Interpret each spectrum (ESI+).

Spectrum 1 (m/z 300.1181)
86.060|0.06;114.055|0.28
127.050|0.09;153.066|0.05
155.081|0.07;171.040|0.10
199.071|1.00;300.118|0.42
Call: Ion C12H18N3O6+, likely [M+H]+ of C12H17N3O6; structure open. Likely class: Carboxylic acids and derivatives. Retention 5.6 min.
Assigned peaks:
  300.118 C12H18N3O6+ (precursor)
  199.071 C8H11N2O4+
  171.040 C6H7N2O4+
  155.081 C7H11N2O2+
  153.066 C7H9N2O2+
  127.050 C5H7N2O2+
  114.055 C5H8NO2+
  86.060 C4H8NO+

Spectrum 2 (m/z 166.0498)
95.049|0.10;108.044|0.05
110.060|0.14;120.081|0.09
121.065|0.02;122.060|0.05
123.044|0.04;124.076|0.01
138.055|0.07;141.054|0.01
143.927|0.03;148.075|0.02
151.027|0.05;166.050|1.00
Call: Ion C8H8NO3+, likely [M+H]+ of C8H7NO3; structure open. Retention 5.7 min.
Assigned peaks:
  166.050 C8H8NO3+ (precursor)
  151.027 C7H5NO3+•
  138.055 C7H8NO2+
  123.044 C7H7O2+
  122.060 C7H8NO+
  110.060 C6H8NO+
  108.044 C6H6NO+
  95.049 C6H7O+
Chance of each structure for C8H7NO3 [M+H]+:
  Coixol, COc1ccc2nc(O)oc2c1 0.45
  5-methoxy-3H-1,3-benzoxazol-2-one, COc1ccc2oc(=O)[nH]c2c1 0.11
  something else 0.44

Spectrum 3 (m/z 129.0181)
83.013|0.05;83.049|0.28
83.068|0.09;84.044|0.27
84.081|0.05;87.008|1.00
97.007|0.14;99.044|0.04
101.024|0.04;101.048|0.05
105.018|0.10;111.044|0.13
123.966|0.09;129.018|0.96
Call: Tentative composition C5H5O4+. Retention 5.5 min.
Assigned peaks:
  129.018 C5H5O4+ (precursor)
  87.008 C3H3O3+
  83.013 C4H3O2+

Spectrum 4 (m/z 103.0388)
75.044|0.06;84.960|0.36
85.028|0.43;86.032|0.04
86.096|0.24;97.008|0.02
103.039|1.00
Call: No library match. No confident formula. Precursor loses H2O to 85.028, CO to 75.044. By mass alone: 85.028 C4H5O2+, 75.044 C3H7O2+. Retention 5.7 min.

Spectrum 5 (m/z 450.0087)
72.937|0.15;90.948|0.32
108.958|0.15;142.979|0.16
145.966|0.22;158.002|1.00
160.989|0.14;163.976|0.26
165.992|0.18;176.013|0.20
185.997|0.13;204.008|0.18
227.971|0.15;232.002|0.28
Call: Likely inorganic or metal-containing ion. Retention 5.5 min.

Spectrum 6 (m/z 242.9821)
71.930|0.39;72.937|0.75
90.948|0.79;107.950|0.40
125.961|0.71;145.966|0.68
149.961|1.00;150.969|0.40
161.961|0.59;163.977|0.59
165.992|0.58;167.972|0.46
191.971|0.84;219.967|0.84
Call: Likely inorganic or metal-containing ion. Retention 5.5 min.

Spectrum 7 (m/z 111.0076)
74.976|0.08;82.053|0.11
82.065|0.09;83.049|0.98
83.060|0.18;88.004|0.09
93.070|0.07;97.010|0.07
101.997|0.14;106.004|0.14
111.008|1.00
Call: Composition C5H3O3+; not identified further. Possibly formed in the source. Retention 5.6 min.

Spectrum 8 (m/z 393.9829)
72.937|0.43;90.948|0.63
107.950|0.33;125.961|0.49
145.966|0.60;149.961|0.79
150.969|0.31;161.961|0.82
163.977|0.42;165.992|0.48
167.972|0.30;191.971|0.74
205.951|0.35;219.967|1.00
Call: Likely inorganic or metal-containing ion. Retention 5.5 min.

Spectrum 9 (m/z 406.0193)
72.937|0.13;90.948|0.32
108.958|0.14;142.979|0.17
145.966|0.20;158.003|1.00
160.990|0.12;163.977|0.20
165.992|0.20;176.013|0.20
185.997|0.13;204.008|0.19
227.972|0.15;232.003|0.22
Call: Likely inorganic or metal-containing ion. Retention 5.5 min.

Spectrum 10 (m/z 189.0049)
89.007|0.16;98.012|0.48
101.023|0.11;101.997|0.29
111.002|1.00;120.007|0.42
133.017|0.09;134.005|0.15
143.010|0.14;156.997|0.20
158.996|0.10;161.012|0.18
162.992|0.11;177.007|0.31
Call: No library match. No confident formula. By mass alone: 101.023 C4H5O3+. Retention 5.6 min.

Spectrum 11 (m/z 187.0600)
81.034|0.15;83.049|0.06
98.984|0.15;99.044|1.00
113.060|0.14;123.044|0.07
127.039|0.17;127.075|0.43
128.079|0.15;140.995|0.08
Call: Ion C8H11O5+, likely [M+H]+ of C8H10O5; structure open. Retention 5.5 min.
Assigned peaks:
  127.039 C6H7O3+
  123.044 C7H7O2+
  113.060 C6H9O2+
  99.044 C5H7O2+
  83.049 C5H7O+
  81.034 C5H5O+

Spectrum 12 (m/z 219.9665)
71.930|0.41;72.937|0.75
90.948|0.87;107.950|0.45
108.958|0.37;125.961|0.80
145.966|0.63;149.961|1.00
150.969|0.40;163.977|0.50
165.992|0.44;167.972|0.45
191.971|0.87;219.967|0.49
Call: Likely inorganic or metal-containing ion. Retention 5.6 min.

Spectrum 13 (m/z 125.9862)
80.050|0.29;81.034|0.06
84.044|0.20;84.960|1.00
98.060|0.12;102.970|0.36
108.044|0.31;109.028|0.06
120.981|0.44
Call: Reads as calcium adduct ion (CaC3H4NO2+). Retention 5.7 min.

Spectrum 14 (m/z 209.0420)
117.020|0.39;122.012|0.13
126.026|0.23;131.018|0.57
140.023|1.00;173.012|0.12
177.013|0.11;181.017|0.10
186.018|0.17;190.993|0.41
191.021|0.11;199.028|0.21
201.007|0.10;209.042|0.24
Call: Composition C8H10NaO5+; not identified further. Another ion of the same compound would help confirm this. Much of the strong signal is not assigned to this ion. Retention 5.5 min.

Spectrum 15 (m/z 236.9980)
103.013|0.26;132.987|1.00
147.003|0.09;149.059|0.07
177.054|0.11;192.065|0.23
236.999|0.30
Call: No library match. Formula candidates: C8H10ClO4S+, score 0.29. Retention 5.7 min.

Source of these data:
Organism or sample type: Solanum lycopersicum
Acquired on: Q Exactive
Study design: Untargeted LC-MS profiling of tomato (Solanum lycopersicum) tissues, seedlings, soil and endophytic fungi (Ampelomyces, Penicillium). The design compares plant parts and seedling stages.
Extract: methanol-water (1:1)
Time: 3 days post planting
Material: Seedling
Method: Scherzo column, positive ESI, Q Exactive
Study: Tomato Endophyte Positive Mode
